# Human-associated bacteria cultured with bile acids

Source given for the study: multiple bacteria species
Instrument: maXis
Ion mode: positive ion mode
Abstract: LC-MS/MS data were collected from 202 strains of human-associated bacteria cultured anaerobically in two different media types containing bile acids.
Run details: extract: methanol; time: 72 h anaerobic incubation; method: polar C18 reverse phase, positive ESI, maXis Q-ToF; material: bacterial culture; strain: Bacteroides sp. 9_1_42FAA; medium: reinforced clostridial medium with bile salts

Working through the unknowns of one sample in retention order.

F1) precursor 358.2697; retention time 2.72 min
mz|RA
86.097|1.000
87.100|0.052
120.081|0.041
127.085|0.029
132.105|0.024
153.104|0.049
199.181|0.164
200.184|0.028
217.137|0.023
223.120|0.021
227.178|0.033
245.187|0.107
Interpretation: Likely formula C18H35N3O4 ([M+H]+, ion C18H36N3O4+).
Ranked candidates for C18H35N3O4 [M+H]+: Leu-leu-leu, CC(C)CC(N)C(=O)NC(CC(C)C)C(=O)NC(CC(C)C)C(=O)O (0.15); Ile-Ile-Ile, CCC(C)C(N)C(=O)NC(C(=O)NC(C(=O)O)C(C)CC)C(C)CC (0.04); not listed (0.81)

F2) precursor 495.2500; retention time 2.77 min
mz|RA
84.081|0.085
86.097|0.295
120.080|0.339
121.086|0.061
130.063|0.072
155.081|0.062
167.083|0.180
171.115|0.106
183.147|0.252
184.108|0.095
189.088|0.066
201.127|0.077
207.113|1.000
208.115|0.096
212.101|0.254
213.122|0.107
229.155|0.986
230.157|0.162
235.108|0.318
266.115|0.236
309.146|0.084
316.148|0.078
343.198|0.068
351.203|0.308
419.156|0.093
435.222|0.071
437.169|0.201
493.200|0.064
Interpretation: Small ions: 121.086 C5H13O3+, 86.097 C5H12N+, 84.081 C5H10N+. Possible markers: 86.097 (leucine or isoleucine immonium).

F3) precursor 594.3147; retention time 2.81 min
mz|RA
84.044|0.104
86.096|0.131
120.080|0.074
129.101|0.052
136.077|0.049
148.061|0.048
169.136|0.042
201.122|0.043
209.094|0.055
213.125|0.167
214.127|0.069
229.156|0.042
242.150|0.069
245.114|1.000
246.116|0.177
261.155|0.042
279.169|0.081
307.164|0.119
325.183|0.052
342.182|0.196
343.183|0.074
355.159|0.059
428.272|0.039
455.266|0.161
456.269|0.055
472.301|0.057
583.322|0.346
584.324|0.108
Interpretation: Small ions: 120.080 C8H10N+, 86.096 C5H12N+, 84.044 C4H6NO+.

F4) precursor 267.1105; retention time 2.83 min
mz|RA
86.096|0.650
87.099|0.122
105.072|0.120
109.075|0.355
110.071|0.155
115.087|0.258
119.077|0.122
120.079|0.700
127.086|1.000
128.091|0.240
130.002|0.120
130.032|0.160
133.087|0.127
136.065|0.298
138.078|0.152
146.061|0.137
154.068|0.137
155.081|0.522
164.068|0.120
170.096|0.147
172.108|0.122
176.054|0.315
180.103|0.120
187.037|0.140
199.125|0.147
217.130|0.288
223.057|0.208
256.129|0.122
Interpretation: Best ion formula, uncertain: C11H15N4O4+. A better scan would help confirm this.

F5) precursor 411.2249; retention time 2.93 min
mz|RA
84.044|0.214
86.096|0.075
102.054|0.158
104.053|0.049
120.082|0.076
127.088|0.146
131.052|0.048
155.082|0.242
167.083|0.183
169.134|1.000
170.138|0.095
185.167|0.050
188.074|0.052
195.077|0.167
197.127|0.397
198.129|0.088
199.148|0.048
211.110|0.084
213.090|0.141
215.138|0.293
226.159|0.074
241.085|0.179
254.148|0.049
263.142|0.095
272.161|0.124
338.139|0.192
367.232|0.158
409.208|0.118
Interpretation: Best ion formula, uncertain: C19H31N4O6+. A better scan would help confirm this.

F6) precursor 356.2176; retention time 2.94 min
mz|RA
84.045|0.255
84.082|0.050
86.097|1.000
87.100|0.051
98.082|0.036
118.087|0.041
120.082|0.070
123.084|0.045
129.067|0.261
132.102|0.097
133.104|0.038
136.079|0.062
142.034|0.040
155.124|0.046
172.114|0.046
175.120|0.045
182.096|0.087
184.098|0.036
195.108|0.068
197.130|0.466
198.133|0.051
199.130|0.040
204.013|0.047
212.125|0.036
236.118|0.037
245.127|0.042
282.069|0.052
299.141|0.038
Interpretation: Assigned ions: 132.102 C6H14NO2+, 86.097 C5H12N+, 84.045 C4H6NO+. Best ion formula, uncertain: C17H30N3O5+.

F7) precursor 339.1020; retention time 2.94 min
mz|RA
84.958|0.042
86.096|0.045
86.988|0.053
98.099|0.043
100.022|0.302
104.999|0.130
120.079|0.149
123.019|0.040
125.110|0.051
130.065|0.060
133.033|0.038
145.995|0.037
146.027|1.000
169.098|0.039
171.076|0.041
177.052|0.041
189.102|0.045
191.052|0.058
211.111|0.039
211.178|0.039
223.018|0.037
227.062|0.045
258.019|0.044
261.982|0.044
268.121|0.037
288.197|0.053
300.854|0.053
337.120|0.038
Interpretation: Likely formula C15H18N2O5S ([M+H]+, ion C15H19N2O5S+).

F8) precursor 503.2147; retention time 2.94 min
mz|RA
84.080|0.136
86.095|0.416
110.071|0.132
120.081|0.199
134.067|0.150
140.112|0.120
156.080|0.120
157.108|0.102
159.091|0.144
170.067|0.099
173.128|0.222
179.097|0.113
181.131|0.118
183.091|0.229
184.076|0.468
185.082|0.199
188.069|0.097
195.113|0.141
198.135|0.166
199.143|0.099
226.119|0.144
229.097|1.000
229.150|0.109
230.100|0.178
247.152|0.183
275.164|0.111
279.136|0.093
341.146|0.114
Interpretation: Small ions: 157.108 C6H13N4O+, 156.080 C11H10N+, 120.081 C8H10N+, 110.071 C5H8N3+, 84.080 C5H10N+. Possible markers: 120.081 (phenylalanine immonium).

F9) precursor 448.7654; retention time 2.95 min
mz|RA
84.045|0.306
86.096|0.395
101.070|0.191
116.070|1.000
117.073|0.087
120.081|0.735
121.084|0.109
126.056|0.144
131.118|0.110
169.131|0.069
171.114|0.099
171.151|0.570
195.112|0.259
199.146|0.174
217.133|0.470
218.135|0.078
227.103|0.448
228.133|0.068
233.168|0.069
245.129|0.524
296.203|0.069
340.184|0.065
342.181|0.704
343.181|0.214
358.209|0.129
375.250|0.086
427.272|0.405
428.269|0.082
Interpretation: Small ions: 120.081 C8H10N+, 116.070 C5H10NO2+, 101.070 C4H9N2O+, 86.096 C5H12N+, 84.045 C4H6NO+. Possible markers: 120.081 (phenylalanine immonium), 86.096 (leucine or isoleucine immonium), 84.045 (glutamate or glutamine fragment).

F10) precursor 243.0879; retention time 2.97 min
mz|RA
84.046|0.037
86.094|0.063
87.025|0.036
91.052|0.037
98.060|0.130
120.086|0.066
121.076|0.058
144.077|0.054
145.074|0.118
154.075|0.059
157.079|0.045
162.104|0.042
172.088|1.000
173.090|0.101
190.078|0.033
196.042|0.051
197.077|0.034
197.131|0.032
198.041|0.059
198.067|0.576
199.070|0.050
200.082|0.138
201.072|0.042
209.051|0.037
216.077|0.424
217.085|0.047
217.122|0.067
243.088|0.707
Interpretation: Precursor loses HCN to 216.077, HNCO to 200.082, CH3NO to 198.067. Likely lumichrome, Cc1cc2nc3[nH]c(=O)[nH]c(=O)c3nc2cc1C (C12H10N4O2, [M+H]+). Likely class: Pteridines and derivatives.
Ranked candidates for C12H10N4O2 [M+H]+: lumichrome, Cc1cc2nc3[nH]c(=O)[nH]c(=O)c3nc2cc1C (0.88); not listed (0.12)

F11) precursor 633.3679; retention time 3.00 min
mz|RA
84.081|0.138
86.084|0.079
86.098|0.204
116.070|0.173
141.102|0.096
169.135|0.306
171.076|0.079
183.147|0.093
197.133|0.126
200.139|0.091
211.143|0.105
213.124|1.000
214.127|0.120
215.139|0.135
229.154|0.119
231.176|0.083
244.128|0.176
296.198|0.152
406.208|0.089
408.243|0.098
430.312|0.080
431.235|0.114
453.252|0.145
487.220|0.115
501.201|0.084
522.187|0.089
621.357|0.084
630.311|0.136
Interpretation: Small ions: 171.076 C7H11N2O3+, 116.070 C5H10NO2+, 84.081 C5H10N+.

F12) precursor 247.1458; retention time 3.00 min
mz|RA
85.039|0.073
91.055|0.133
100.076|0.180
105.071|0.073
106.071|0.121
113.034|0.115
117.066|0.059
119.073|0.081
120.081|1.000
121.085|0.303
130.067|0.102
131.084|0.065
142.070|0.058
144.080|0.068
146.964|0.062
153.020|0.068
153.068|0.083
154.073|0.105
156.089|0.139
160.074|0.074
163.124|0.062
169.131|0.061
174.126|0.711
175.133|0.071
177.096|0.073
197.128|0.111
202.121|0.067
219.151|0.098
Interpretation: Best ion formula, uncertain: C14H19N2O2+. A better scan would help confirm this.

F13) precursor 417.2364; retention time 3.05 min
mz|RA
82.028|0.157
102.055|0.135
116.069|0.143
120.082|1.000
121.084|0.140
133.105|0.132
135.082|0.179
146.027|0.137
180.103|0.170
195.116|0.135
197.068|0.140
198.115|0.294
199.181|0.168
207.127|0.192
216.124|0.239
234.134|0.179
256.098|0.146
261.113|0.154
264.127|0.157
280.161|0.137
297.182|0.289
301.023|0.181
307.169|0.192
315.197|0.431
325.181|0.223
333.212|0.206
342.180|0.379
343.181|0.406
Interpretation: Small ions: 102.055 C4H8NO2+.

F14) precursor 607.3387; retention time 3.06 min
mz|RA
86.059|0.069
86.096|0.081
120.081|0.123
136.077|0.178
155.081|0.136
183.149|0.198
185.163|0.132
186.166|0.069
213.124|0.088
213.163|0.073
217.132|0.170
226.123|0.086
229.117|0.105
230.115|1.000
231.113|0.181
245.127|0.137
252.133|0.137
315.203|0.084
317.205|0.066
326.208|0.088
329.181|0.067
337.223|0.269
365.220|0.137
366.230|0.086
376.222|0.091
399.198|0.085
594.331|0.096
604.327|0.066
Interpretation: Small ions: 120.081 C8H10N+, 86.096 C5H12N+, 86.059 C4H8NO+.

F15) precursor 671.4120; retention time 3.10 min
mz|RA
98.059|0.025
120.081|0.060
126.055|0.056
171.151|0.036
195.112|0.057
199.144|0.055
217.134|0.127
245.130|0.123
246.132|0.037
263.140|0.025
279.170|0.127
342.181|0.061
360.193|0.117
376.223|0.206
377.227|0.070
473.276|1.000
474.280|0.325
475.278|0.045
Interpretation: Fragments: 473.276 C25H37N4O5+, 376.223 C20H30N3O4+, 217.134 C13H17N2O+. [M+H]+ of C35H54N6O7; a weak lead is CC(C)CC(NC(=O)C(Cc1ccccc1)NC(=O)C1CCCN1C(=O)C1CCCN1C(=O)C(NC(=O)C(N)C(C)C)C(C)C)C(=O)O or something close to it.
Ranked candidates for C35H54N6O7 [M+H]+: CC(C)CC(NC(=O)C(Cc1ccccc1)NC(=O)C1CCCN1C(=O)C1CCCN1C(=O)C(NC(=O)C(N)C(C)C)C(C)C)C(=O)O (0.58); CCC(C)C(NC(=O)C(Cc1ccccc1)NC(=O)C1CCCN1C(=O)C1CCCN1C(=O)C(NC(=O)C(N)C(C)C)C(C)C)C(=O)O (in silico) (0.05); not listed (0.37)

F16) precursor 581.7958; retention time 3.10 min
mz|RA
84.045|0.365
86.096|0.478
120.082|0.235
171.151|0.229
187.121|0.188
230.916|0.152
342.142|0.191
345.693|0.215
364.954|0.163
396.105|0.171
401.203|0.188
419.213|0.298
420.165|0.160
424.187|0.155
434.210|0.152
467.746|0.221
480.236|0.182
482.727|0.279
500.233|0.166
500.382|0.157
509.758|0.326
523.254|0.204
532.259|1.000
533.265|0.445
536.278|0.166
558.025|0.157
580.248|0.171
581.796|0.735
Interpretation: Small ions: 86.096 C5H12N+, 84.045 C4H6NO+. Possible markers: 86.096 (leucine or isoleucine immonium), 84.045 (glutamate or glutamine fragment).

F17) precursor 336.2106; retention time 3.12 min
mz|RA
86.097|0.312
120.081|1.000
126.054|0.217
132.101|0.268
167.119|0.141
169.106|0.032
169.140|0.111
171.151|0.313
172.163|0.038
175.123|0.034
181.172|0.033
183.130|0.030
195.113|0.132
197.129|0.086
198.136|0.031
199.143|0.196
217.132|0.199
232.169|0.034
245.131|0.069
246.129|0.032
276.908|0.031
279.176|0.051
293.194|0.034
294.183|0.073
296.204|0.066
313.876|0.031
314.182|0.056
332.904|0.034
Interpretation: Small ions: 120.081 C8H10N+, 86.097 C5H12N+. Possible markers: 120.081 (phenylalanine immonium), 86.097 (leucine or isoleucine immonium).

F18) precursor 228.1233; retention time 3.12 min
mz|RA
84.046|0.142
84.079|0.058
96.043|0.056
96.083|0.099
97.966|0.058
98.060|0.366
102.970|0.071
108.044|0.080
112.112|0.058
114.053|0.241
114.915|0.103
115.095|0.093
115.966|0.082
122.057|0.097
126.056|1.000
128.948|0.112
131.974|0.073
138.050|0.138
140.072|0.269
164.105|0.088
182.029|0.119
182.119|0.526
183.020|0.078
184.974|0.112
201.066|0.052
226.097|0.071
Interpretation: Composition C11H18NO4+; not identified further. A better scan would help confirm this.

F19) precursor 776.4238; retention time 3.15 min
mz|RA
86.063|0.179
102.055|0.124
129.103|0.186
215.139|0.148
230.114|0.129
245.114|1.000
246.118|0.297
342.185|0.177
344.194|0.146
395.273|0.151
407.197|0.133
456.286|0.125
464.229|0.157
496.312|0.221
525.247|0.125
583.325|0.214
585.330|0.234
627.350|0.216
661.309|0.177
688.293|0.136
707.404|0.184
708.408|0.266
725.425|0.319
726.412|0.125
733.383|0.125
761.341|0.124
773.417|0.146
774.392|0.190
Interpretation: Small ions: 129.103 C6H13N2O+, 102.055 C4H8NO2+.
